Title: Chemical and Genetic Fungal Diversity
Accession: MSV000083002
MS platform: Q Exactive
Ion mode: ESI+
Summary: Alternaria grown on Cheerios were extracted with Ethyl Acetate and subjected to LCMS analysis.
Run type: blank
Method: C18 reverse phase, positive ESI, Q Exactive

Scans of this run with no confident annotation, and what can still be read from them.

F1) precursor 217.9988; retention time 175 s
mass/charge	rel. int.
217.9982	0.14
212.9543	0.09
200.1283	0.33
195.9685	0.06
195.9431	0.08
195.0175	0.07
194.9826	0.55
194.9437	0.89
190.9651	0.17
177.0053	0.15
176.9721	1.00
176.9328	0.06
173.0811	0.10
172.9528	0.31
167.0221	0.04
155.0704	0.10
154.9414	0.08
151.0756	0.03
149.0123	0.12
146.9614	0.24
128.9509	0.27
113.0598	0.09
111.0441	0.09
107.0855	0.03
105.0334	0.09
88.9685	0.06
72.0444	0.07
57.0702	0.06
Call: Likely inorganic or metal-containing ion. (p = 0.80)

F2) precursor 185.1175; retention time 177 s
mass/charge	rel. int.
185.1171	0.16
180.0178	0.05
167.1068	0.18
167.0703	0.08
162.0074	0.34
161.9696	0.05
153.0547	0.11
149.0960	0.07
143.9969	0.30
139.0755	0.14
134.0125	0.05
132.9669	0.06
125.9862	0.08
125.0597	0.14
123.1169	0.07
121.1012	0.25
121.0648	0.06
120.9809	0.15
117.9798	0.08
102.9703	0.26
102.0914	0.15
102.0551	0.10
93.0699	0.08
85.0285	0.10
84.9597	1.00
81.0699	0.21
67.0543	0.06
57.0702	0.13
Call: C10H17O3+; most likely C10H16O3 as [M+H]+. No structure assigned. Some main peaks are unassigned, so the spectrum may be mixed.

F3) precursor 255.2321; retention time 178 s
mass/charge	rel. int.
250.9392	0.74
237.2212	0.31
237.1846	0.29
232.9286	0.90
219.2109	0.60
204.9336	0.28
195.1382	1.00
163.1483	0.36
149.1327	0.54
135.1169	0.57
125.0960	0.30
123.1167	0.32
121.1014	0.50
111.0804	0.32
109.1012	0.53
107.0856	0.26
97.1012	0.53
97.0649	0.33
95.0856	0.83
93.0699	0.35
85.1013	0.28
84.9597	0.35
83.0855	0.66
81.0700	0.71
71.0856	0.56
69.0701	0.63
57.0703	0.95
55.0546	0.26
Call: Ion formula C16H31O2+; adduct and structure open. Class: Fatty Acyls. (p = 1.00).
Annotated peaks: m/z 237.2212 C16H29O+ (H2O lost); m/z 219.2109 C16H27+ (2 H2O lost); m/z 135.1169 C10H15+ (C6H16O2 lost); m/z 125.0960 C8H13O+ (C8H18O lost); m/z 123.1167 C9H15+ (C7H16O2 lost); m/z 121.1014 C9H13+ (C7H18O2 lost); m/z 111.0804 C7H11O+ (C9H20O lost); m/z 109.1012 C8H13+ (C8H18O2 lost); m/z 107.0856 C8H11+ (C8H20O2 lost); m/z 97.1012 C7H13+ (C9H18O2 lost); m/z 97.0649 C6H9O+ (C10H22O lost); m/z 95.0856 C7H11+ (C9H20O2 lost); m/z 93.0699 C7H9+ (C9H22O2 lost); m/z 85.1013 C6H13+ (C10H18O2 lost); m/z 83.0855 C6H11+ (C10H20O2 lost); m/z 81.0700 C6H9+ (C10H22O2 lost); m/z 71.0856 C5H11+ (C11H20O2 lost); m/z 69.0701 C5H9+ (C11H22O2 lost); m/z 57.0703 C4H9+ (C12H22O2 lost); m/z 55.0546 C4H7+

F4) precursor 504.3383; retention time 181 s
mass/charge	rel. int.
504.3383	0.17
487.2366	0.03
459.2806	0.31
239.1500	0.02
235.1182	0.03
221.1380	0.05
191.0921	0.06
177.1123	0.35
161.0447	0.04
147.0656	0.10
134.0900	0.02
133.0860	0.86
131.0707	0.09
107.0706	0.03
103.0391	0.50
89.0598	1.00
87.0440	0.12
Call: C22H50NO11+; most likely C22H46O11 as [M+NH4]+. No structure assigned. Class: Organooxygen compounds. (p = 0.76).
Ranked candidates for C22H46O11 [M+NH4]+: CCOCCOCCOCCOCCOCCOCCOCCOCCOCCOCCO 0.30; not listed 0.70
Annotated peaks: m/z 504.3383 precursor; m/z 459.2806 C20H43O11+ (C2H7N lost); m/z 221.1380 C10H21O5+; m/z 191.0921 C8H15O5+; m/z 177.1123 C8H17O4+; m/z 147.0656 C6H11O4+; m/z 133.0860 C6H13O3+; m/z 131.0707 C6H11O3+; m/z 103.0391 C4H7O3+; m/z 89.0598 C4H9O2+; m/z 87.0440 C4H7O2+

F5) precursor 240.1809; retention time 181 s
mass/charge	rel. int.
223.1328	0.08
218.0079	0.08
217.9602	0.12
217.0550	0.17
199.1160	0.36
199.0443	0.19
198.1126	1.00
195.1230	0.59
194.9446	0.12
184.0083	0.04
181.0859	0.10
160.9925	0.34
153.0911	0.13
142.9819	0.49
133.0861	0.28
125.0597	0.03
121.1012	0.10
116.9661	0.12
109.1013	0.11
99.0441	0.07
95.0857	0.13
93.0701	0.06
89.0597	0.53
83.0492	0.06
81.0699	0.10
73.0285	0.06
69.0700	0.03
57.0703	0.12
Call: C10H26NO5+; most likely C10H22O5 as [M+NH4]+. No structure assigned. Some main peaks are unassigned, so the spectrum may be mixed.

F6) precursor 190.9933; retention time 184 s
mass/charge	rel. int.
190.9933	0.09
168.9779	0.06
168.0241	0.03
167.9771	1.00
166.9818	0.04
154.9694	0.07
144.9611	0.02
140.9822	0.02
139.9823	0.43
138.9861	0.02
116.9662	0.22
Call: Likely inorganic or metal-containing ion. (p = 0.80)

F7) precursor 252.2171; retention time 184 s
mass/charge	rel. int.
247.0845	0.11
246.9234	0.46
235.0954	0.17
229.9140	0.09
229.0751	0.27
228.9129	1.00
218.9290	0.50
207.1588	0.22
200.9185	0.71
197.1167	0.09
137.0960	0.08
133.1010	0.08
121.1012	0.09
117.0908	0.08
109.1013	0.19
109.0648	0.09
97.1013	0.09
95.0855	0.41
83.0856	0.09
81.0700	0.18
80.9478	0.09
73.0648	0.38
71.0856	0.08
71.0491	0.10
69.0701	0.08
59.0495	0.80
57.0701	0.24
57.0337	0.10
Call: Ion formula C12H30NO4+; adduct and structure open. This scan alone may not settle the call.

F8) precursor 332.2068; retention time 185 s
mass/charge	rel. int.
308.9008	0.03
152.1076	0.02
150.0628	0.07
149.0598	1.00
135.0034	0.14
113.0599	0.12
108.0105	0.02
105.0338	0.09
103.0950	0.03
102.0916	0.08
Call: Ion formula probably C16H30NO6+. Another ion of the same compound would help confirm this. (p = 0.84).
Annotated peaks: m/z 149.0598 C9H9O2+ (C7H21NO4 lost); m/z 113.0599 C6H9O2+; m/z 105.0338 C7H5O+; m/z 102.0916 C5H12NO+

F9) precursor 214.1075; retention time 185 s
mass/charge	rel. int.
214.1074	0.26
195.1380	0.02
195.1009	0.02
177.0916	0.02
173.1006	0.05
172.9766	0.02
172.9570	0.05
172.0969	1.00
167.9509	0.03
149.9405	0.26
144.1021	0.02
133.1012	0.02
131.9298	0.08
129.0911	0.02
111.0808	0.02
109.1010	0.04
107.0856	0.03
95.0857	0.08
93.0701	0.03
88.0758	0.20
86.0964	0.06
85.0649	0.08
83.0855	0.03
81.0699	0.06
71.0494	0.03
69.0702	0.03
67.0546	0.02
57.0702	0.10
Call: C10H16NO4+; most likely C10H15NO4 as [M+H]+. No structure assigned. (p = 0.85).
Annotated peaks: m/z 214.1074 precursor; m/z 172.0969 C8H14NO3+ (C2H2O lost); m/z 95.0857 C7H11+ (C3H5NO4 lost); m/z 88.0758 C4H10NO+ (C6H6O3 lost); m/z 86.0964 C5H12N+ (C5H4O4 lost); m/z 85.0649 C5H9O+ (C5H7NO3 lost); m/z 81.0699 C6H9+ (C4H7NO4 lost); m/z 57.0702 C4H9+ (C6H7NO4 lost)

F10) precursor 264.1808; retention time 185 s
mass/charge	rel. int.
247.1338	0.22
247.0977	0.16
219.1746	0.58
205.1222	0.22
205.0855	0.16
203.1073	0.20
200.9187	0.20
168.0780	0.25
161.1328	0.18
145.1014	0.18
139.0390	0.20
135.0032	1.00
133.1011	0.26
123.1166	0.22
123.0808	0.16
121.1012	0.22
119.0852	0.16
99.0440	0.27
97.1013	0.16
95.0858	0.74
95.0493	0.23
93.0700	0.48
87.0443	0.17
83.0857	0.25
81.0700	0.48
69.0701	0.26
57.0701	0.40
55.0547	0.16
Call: Ion formula probably C12H26NO5+. Another ion of the same compound would help confirm this. (p = 0.69).
Annotated peaks: m/z 168.0780 C9H12O3+•; m/z 145.1014 C11H13+ (CH13NO5 lost); m/z 139.0390 C7H7O3+ (C5H19NO2 lost); m/z 133.1011 C10H13+ (C2H13NO5 lost); m/z 123.1166 C9H15+ (C3H11NO5 lost); m/z 123.0808 C8H11O+ (C4H15NO4 lost); m/z 121.1012 C9H13+ (C3H13NO5 lost); m/z 119.0852 C9H11+ (C3H15NO5 lost); m/z 99.0440 C5H7O2+ (C7H19NO3 lost); m/z 97.1013 C7H13+ (C5H13NO5 lost); m/z 95.0858 C7H11+ (C5H15NO5 lost); m/z 95.0493 C6H7O+ (C6H19NO4 lost); m/z 93.0700 C7H9+ (C5H17NO5 lost); m/z 87.0443 C4H7O2+ (C8H19NO3 lost); m/z 83.0857 C6H11+ (C6H15NO5 lost); m/z 81.0700 C6H9+ (C6H17NO5 lost); m/z 69.0701 C5H9+ (C7H17NO5 lost); m/z 57.0701 C4H9+; m/z 55.0547 C4H7+

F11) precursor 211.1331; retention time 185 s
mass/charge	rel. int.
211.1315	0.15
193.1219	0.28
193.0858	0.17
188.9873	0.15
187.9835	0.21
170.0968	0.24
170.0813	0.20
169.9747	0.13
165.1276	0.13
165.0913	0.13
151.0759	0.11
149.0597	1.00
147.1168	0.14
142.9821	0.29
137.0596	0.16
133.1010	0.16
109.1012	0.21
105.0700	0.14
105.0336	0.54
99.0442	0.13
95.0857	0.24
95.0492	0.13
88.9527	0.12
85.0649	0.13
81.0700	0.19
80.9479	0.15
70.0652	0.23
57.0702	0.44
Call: Losses from the precursor: H2O to 193.1219, CH2O2 to 165.1276, C2H6O to 165.0913, CH2O2 + H2O to 147.1168. Fragments with one fitting formula: 165.1276 C11H17O+, 165.0913 C10H13O2+, 151.0759 C9H11O2+, 147.1168 C11H15+, 133.1010 C10H13+, 109.1012 C8H13+, 105.0700 C8H9+, 99.0442 C5H7O2+, 95.0857 C7H11+, 95.0492 C6H7O+, 85.0649 C5H9O+, 81.0700 C6H9+, 57.0702 C4H9+. Formula: undetermined. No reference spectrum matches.

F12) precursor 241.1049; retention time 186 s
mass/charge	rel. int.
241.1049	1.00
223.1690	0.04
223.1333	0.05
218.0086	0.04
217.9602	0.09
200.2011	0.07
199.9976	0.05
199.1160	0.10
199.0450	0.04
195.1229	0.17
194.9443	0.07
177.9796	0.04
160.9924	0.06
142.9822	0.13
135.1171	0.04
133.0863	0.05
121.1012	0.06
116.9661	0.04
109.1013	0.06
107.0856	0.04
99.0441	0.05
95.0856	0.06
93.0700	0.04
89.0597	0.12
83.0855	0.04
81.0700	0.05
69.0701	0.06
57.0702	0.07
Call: Ion formula probably C10H18NaO5+. Another ion of the same compound would help confirm this.

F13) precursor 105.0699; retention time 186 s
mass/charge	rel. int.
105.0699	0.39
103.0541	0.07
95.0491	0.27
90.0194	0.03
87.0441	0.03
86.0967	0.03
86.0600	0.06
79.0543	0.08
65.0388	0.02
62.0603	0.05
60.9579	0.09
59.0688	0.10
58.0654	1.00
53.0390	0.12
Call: Ion formula C8H9+; adduct and structure open. This scan alone may not settle the call.

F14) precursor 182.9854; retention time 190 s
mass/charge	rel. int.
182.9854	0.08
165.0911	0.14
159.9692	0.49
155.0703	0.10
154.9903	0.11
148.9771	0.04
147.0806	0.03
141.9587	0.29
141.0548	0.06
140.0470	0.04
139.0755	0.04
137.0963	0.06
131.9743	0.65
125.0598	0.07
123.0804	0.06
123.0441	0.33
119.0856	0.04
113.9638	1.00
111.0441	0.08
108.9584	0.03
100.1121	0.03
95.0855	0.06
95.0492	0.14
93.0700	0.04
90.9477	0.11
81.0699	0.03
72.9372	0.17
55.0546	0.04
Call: Probably not a sample metabolite as such: iron adduct ion, FeC5H7N2O2+. (p = 0.88)

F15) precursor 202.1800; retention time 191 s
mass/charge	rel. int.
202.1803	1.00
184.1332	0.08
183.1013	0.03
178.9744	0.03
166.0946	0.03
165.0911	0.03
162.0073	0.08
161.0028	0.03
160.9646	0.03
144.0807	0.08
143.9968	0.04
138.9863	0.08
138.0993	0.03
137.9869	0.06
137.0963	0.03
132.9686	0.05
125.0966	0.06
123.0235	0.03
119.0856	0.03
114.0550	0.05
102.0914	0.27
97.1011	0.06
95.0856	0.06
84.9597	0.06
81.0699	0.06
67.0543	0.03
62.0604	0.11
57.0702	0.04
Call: Ion formula C11H24NO2+; adduct and structure open.

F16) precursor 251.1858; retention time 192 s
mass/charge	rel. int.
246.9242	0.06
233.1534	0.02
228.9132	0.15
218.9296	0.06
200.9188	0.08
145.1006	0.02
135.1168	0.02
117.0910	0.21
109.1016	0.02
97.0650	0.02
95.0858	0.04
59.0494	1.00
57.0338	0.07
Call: Tentatively Tetrapropylene glycol, CC(O)COC(C)COC(C)COC(C)CO (C12H26O5, [M+H]+). Class: Organooxygen compounds. (p = 0.51).
Ranked candidates for C12H26O5 [M+H]+: Tetrapropylene glycol, CC(O)COC(C)COC(C)COC(C)CO 0.51; CC(O)COC(C)COCC(C)OCC(C)O 0.05; CC(O)COCC(C)OC(C)COCC(C)O 0.03; not listed 0.41
Annotated peaks: m/z 117.0910 C6H13O2+ (C6H14O3 lost); m/z 59.0494 C3H7O+ (C9H20O4 lost); m/z 57.0338 C3H5O+ (C9H22O4 lost)

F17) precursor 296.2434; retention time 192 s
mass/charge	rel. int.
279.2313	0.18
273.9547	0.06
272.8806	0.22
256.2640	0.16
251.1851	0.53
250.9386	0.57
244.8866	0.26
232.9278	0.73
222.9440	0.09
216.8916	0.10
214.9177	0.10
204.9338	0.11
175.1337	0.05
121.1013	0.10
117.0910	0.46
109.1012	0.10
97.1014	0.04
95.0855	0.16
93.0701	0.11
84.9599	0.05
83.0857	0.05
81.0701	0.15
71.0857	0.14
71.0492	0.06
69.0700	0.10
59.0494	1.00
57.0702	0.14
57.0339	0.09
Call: C14H34NO5+; most likely C14H30O5 as [M+NH4]+. No structure assigned. (p = 0.83).
Ranked candidates for C14H30O5 [M+NH4]+: 2-[2-[2-(2-ethoxypropoxy)propoxy]propoxy]propan-1-ol, CCOC(C)COC(C)COC(C)COC(C)CO 0.11; CCOCC(C)OCC(C)OCC(C)OCC(C)O 0.10; not listed 0.79
Annotated peaks: m/z 251.1851 C12H27O5+ (C2H7N lost); m/z 121.1013 C9H13+ (C5H21NO5 lost); m/z 117.0910 C6H13O2+ (C8H21NO3 lost); m/z 109.1012 C8H13+ (C6H21NO5 lost); m/z 97.1014 C7H13+ (C7H21NO5 lost); m/z 95.0855 C7H11+; m/z 93.0701 C7H9+; m/z 83.0857 C6H11+; m/z 81.0701 C6H9+; m/z 71.0857 C5H11+; m/z 71.0492 C4H7O+; m/z 69.0700 C5H9+; m/z 59.0494 C3H7O+; m/z 57.0702 C4H9+; m/z 57.0339 C3H5O+

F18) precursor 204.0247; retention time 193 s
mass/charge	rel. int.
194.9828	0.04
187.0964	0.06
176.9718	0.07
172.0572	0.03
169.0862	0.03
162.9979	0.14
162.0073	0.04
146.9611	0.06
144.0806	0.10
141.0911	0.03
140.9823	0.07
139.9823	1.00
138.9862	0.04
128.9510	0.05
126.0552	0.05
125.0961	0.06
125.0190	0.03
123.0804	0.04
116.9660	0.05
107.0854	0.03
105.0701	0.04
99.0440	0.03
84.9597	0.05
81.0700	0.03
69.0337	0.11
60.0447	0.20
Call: Formula: undetermined. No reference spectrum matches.

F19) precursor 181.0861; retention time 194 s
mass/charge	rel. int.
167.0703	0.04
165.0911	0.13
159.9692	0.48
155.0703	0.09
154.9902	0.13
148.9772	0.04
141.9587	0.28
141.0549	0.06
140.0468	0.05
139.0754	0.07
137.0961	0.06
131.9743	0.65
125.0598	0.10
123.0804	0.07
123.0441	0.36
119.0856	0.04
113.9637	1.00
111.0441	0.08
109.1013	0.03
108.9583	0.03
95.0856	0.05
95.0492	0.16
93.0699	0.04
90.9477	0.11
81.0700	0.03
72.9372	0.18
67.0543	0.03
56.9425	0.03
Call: Ion formula C10H13O3+; adduct and structure open. Some main peaks are unassigned, so the spectrum may be mixed.
